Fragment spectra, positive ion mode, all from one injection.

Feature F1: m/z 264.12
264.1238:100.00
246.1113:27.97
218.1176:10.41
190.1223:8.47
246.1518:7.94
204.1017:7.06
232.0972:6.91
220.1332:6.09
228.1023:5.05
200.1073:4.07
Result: Formula: undetermined. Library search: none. Elutes at 159 s.

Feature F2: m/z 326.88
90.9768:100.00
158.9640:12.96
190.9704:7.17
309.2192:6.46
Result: Reads as inorganic or metal-containing ion. A better scan would help confirm this. Elutes at 785 s.

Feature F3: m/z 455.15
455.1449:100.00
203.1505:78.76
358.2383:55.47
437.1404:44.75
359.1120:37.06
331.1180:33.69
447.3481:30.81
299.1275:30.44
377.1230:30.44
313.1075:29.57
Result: Formula: undetermined. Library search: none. Elutes at 272 s.

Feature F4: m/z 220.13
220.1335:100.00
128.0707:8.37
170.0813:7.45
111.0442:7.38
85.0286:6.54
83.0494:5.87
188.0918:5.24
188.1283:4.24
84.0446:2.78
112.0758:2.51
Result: Low-mass fragments fit 128.0707 C6H10NO2+, 112.0758 C6H10NO+, 111.0442 C6H7O2+, 85.0286 C4H5O2+, 84.0446 C4H6NO+, 83.0494 C5H7O+. Often a marker: 84.0446 (glutamate or glutamine fragment); isomers are possible. Formula: undetermined. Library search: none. Elutes at 41 s.

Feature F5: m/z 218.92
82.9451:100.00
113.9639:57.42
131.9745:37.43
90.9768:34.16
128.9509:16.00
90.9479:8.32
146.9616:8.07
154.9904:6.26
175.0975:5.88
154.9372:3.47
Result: Reads as inorganic or metal-containing ion. A better scan would help confirm this. Elutes at 785 s.

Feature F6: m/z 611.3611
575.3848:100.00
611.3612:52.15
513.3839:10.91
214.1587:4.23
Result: Formula: undetermined. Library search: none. Elutes at 554 s.

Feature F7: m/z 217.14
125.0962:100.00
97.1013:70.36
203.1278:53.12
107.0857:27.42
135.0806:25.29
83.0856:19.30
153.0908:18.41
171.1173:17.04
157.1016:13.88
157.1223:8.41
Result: Formula: undetermined. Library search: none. Elutes at 555 s.

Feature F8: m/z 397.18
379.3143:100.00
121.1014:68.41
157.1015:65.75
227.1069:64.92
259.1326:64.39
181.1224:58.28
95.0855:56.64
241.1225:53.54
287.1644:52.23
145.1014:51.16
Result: Low-mass fragments fit 121.1014 C9H13+, 95.0855 C7H11+. Formula: undetermined. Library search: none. Elutes at 531 s.

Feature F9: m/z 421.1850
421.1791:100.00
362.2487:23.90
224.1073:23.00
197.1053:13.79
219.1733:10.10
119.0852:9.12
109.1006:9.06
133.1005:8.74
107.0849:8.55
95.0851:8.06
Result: Low-mass fragments fit 119.0852 C9H11+, 109.1006 C8H13+, 107.0849 C8H11+, 95.0851 C7H11+. Formula: undetermined. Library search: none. Elutes at 562 s.

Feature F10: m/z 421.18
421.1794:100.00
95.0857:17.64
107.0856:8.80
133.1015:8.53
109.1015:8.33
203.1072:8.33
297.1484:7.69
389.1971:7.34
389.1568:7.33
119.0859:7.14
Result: Low-mass fragments fit 133.1015 C10H13+, 119.0859 C9H11+, 109.1015 C8H13+, 107.0856 C8H11+, 95.0857 C7H11+. Formula: undetermined. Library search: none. Elutes at 550 s.

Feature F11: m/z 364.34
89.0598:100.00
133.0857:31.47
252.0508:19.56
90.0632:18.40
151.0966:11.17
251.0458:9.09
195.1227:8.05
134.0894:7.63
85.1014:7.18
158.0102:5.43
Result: Low-mass fragments fit 89.0598 C4H9O2+, 85.1014 C6H13+. Often a marker: 89.0598 (polyethylene glycol unit); isomers are possible. Formula: undetermined. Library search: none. Elutes at 656 s.

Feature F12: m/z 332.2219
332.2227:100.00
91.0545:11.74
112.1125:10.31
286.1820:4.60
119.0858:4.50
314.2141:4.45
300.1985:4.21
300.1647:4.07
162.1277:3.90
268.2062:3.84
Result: Low-mass fragments fit 162.1277 C11H16N+, 119.0858 C9H11+, 112.1125 C7H14N+, 91.0545 C7H7+. Often a marker: 91.0545 (benzyl or tropylium); isomers are possible. Formula: undetermined. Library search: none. Elutes at 614 s.

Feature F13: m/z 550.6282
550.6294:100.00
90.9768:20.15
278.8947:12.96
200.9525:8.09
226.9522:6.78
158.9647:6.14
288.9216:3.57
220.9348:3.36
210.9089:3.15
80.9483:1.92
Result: Reads as inorganic or metal-containing ion. Elutes at 785 s.

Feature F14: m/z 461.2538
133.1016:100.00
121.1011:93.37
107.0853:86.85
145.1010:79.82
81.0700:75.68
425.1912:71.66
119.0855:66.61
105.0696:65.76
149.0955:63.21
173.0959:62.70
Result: Low-mass fragments fit 133.1016 C10H13+, 121.1011 C9H13+, 119.0855 C9H11+, 107.0853 C8H11+, 105.0696 C8H9+, 81.0700 C6H9+. Formula: undetermined. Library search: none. Elutes at 590 s.

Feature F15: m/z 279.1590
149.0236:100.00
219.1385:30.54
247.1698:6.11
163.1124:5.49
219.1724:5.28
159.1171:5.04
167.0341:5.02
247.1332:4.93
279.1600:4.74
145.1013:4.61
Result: Low-mass fragments fit 163.1124 C11H15O+, 159.1171 C12H15+. Formula: undetermined. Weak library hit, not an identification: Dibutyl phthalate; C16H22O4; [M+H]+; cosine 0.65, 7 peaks. Elutes at 608 s.

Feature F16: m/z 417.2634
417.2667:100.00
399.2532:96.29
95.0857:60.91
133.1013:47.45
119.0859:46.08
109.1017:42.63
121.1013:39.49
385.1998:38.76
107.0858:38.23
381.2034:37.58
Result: Low-mass fragments fit 133.1013 C10H13+, 121.1013 C9H13+, 119.0859 C9H11+, 109.1017 C8H13+, 107.0858 C8H11+, 95.0857 C7H11+. Formula: undetermined. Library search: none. Elutes at 630 s.

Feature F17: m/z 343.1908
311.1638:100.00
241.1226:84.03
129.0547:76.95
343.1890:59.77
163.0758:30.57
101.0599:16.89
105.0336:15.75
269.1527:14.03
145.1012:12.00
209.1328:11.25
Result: Low-mass fragments fit 129.0547 C6H9O3+, 101.0599 C5H9O2+. Formula: undetermined. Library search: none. Elutes at 630 s.

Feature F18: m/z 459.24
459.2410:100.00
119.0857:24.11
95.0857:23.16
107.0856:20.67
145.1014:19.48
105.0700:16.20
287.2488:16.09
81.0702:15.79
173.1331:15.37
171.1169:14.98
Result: Low-mass fragments fit 173.1331 C13H17+, 119.0857 C9H11+, 107.0856 C8H11+, 105.0700 C8H9+, 95.0857 C7H11+, 81.0702 C6H9+. Formula: undetermined. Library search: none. Elutes at 591 s.

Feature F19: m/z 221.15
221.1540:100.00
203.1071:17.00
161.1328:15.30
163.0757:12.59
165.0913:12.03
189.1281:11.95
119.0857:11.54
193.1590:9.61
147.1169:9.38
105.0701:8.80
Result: Formula: undetermined. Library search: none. Elutes at 595 s.

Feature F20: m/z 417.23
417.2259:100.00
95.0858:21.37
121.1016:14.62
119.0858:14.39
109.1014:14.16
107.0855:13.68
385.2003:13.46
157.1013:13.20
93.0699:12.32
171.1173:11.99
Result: Low-mass fragments fit 121.1016 C9H13+, 119.0858 C9H11+, 109.1014 C8H13+, 107.0855 C8H11+, 95.0858 C7H11+, 93.0699 C7H9+. Formula: undetermined. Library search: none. Elutes at 605 s.

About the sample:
Source given for the study: environmental samples
MS platform: Q Exactive
Preparation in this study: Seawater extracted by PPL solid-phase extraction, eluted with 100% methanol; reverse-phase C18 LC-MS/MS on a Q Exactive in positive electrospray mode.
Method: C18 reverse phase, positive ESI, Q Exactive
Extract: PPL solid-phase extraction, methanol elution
Material: seawater dissolved organic matter
Latitude and longitude as deposited: 34.85 N, 121.48 W
Project: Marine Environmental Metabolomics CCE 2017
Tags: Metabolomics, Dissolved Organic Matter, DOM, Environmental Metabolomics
